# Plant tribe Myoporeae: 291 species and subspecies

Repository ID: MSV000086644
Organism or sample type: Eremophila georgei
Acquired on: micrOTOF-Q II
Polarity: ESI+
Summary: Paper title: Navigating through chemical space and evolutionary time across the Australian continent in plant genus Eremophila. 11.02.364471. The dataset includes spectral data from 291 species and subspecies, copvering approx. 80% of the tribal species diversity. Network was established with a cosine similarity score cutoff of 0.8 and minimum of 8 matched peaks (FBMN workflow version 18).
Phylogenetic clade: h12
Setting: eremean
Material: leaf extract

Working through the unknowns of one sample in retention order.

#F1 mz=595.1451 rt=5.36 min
strong (>30%): 287.0569 [C15H11O6+] 449.1035
medium (5-30%): 85.0288 [C4H5O2+] 288.0578 450.1095
weak (<5%): 83.0488 129.0561 [C6H9O3+] 285.0597 404.0794 431.1176 449.2794
Interpretation: Likely formula C30H26O13 ([M+H]+, ion C30H27O13+). Class: Flavonoids. Confidence 0.72.
Structure candidates for C30H26O13 [M+H]+, most likely first: Tiliroside, O=C(C=Cc1ccc(O)cc1)OCC1OC(Oc2c(-c3ccc(O)cc3)oc3cc(O)cc(O)c3c2=O)C(O)C(O)C1O 0.10; buddlenoid A, O=C(C=Cc1ccc(O)cc1)OCC1OC(Oc2cc(O)c3c(=O)c(O)c(-c4ccc(O)cc4)oc3c2)C(O)C(O)C1O 0.05; O=C(C=Cc1ccc(O)cc1)OCC1OC(Oc2cc3c(O)cc(=O)cc-3oc2-c2ccc(O)c(O)c2)C(O)C(O)C1O 0.04; 7-O-(4-Hydroxycinnamoyl) astragalin, O=C(C=Cc1ccc(O)cc1)Oc1cc(O)c2c(=O)c(OC3OC(CO)C(O)C(O)C3O)c(-c3ccc(O)cc3)oc2c1 0.03; not listed 0.78

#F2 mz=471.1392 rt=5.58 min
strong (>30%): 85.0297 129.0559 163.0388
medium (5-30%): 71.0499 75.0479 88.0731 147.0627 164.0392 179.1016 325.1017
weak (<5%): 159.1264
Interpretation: Reads as metal adduct ion. Confidence 0.58.

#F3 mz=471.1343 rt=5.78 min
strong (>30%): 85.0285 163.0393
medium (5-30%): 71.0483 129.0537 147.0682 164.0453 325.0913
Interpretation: Reads as metal adduct ion. Confidence 0.58.

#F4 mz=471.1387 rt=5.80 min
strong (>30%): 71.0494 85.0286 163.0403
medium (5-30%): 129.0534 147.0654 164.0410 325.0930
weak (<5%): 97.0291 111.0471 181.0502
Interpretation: Reads as metal adduct ion. Confidence 0.58.

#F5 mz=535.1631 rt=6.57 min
strong (>30%): 177.0550 [C10H9O3+]
medium (5-30%): 85.0426 127.0392 [C6H7O3+] 145.0333 163.0374 [C9H7O3+] 178.0596 179.0709 [C10H11O3+] 181.0469 191.0825 306.0584 321.0969 [C16H17O7+] 339.1082 [C16H19O8+] 340.1000
Interpretation: Likely formula C22H30O15 ([M+H]+, ion C22H31O15+). Confidence 0.81.
Structure candidates for C22H30O15 [M+H]+, most likely first: COc1ccc(C=CC(=O)OCC2OC(OCC(O)C(O)C(O)C(O)C(=O)O)C(O)C(O)C2O)cc1O (in silico) 0.13; not listed 0.87

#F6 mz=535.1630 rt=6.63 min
strong (>30%): 177.0544 [C10H9O3+]
medium (5-30%): 163.0390 [C9H7O3+] 178.0590 179.0692 [C10H11O3+] 179.1161 197.0781 321.0921 339.1068 [C16H19O8+]
weak (<5%): 151.0750 161.0673 181.0782 309.1861 339.1729 365.9279 377.1801
Interpretation: Likely formula C22H30O15 ([M+H]+, ion C22H31O15+). Confidence 0.82.
Structure candidates for C22H30O15 [M+H]+, most likely first: COc1ccc(C=CC(=O)OCC2OC(OCC(O)C(O)C(O)C(O)C(=O)O)C(O)C(O)C2O)cc1O (in silico) 0.13; not listed 0.87

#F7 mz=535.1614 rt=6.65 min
strong (>30%): 177.0533 [C10H9O3+]
medium (5-30%): 178.0585 179.0684 [C10H11O3+] 321.0962 [C16H17O7+] 339.1091 [C16H19O8+]
weak (<5%): 149.0983 151.0925 163.0377 [C9H7O3+] 195.0615 197.0821 275.0433 340.1084
Interpretation: Likely formula C22H30O15 ([M+H]+, ion C22H31O15+). Confidence 0.83.
Structure candidates for C22H30O15 [M+H]+, most likely first: COc1ccc(C=CC(=O)OCC2OC(OCC(O)C(O)C(O)C(O)C(=O)O)C(O)C(O)C2O)cc1O (in silico) 0.13; not listed 0.87

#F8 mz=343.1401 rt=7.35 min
strong (>30%): 93.0708 [C7H9+] 149.0950 [C10H13O+] 177.0540 [C10H9O3+]
medium (5-30%): 77.0380 [C6H5+] 79.0562 94.0822 111.0437 [C6H7O2+] 121.1015 [C9H13+] 131.0476 [C9H7O+] 149.0542 150.1039 159.0457 [C10H7O2+] 161.0899 163.0355 167.1046 [C10H15O2+] 176.0670 178.0597 197.1300 [C15H17+]
Interpretation: Best ion formula, uncertain: C16H23O8+. This scan alone may not settle the call. Confidence 0.67.

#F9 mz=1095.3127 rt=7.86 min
strong (>30%): 309.0985 [C15H17O7+]
medium (5-30%): 291.0888 310.0997
weak (<5%): 163.0449 311.1642 617.1798
Interpretation: Best ion formula, uncertain: C49H59O28+. Confidence 0.64.

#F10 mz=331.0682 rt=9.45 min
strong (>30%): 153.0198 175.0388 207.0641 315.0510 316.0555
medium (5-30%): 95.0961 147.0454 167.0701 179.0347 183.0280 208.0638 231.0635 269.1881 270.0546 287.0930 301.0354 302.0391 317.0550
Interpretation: Reads as metal adduct ion. Confidence 0.51.

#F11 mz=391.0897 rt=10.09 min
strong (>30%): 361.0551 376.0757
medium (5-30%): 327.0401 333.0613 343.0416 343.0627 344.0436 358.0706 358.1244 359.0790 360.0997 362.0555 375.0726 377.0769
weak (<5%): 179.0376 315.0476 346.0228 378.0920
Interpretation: Reads as metal adduct ion. Confidence 0.60.

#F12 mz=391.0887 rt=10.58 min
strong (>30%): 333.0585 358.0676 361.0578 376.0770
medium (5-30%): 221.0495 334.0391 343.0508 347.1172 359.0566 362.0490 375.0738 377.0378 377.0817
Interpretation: Reads as metal adduct ion. Confidence 0.60.

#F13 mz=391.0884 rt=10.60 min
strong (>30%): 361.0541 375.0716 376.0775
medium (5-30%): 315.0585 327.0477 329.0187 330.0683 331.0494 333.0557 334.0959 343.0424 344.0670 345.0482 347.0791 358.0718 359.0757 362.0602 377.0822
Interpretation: Reads as metal adduct ion. Confidence 0.60.

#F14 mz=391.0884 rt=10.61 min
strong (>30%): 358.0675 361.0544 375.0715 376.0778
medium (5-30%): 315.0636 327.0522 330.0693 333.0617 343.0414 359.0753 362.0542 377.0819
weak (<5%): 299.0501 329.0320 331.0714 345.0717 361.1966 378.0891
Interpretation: Reads as metal adduct ion. Confidence 0.60.

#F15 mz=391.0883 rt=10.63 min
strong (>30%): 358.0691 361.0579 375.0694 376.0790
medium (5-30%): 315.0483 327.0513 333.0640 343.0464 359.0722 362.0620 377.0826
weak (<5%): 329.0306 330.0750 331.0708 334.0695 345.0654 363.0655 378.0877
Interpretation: Reads as metal adduct ion. Confidence 0.60.

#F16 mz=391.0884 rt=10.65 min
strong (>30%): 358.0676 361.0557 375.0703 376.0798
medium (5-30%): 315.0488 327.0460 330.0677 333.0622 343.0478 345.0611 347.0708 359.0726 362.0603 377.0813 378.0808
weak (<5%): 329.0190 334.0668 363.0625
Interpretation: Reads as metal adduct ion. Confidence 0.60.

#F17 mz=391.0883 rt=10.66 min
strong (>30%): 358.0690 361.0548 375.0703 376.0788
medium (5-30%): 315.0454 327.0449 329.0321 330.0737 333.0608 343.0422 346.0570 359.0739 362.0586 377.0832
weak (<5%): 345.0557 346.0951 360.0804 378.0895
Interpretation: Reads as metal adduct ion. Confidence 0.60.

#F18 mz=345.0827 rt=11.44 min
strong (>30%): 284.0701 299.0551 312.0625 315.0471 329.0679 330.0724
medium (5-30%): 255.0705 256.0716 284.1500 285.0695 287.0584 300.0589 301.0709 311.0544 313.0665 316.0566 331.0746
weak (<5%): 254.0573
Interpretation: Reads as metal adduct ion. Confidence 0.69.

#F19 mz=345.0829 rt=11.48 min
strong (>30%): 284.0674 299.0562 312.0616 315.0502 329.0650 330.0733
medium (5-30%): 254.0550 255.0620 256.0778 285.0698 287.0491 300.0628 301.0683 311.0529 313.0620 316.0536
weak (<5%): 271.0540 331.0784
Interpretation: Reads as metal adduct ion. Confidence 0.69.

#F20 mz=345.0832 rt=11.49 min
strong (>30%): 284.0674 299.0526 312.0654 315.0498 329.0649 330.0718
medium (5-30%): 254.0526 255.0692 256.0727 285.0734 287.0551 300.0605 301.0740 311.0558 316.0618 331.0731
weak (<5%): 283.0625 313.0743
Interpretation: Reads as metal adduct ion. Confidence 0.69.

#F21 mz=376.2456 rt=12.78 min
strong (>30%): 275.1698 292.2083 [C21H26N+] 293.1863 [C21H25O+] 302.1824 303.2211
medium (5-30%): 209.1320
Interpretation: Best ion formula, uncertain: C22H34NO4+. This scan alone may not settle the call. Confidence 0.79.

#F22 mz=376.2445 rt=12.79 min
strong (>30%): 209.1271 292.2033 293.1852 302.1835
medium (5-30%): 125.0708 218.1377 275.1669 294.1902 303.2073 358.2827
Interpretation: Best ion formula, uncertain: C22H34NO4+. This scan alone may not settle the call.

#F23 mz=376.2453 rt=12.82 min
strong (>30%): 209.1283 292.2010 293.1876 [C21H25O+] 302.1860
medium (5-30%): 125.0697 210.1211 218.1279 275.1763 [C21H23+] 294.1988 303.1902 343.2282 358.2511
weak (<5%): 208.1374
Interpretation: Best ion formula, uncertain: C22H34NO4+. This scan alone may not settle the call. Confidence 0.77.

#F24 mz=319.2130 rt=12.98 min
strong (>30%): 69.0692 [C5H9+] 81.0693 [C6H9+] 85.0655 [C5H9O+] 93.0700 [C7H9+] 95.0873 99.0795 [C6H11O+] 105.0700 [C8H9+] 131.0839 [C10H11+] 145.1024 [C11H13+] 149.0596 [C9H9O2+] 159.1181 [C12H15+] 173.0956 [C12H13O+] 173.1295 191.1066 199.1476 [C15H19+] 227.1420 283.2071 301.2126
Interpretation: Best ion formula, uncertain: C16H31O6+. The call may need more than this one scan. Confidence 0.59.

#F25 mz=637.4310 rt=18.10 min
strong (>30%): 255.2103 [C19H27+] 283.2053 [C20H27O+] 301.2144 [C20H29O2+] 302.2175
medium (5-30%): 119.0891 173.1032 175.1111 [C12H15O+] 177.1344 185.1304 [C14H17+] 199.1461 [C15H19+] 213.1581 218.1297 227.1403 [C16H19O+] 245.1570 265.2029 [C13H29O5+] 284.2118 319.2268 [C20H31O3+] 337.2575 [C17H37O6+]
Interpretation: Best ion formula, uncertain: C36H61O9+. Confidence 0.59.
Structure candidates for C36H60O9 [M+H]+, most likely first: 17-[16,17-Dihydroxycyclooctatinyl]-hexaketide ester, CCCC(=O)C(C)C1OC(O)(C(C)C(=O)OCC(CO)C2CCC3(C)CC4C(CO)CC(O)C4C(C)(O)CC=C23)C(C)CC1C 0.19; not listed 0.81
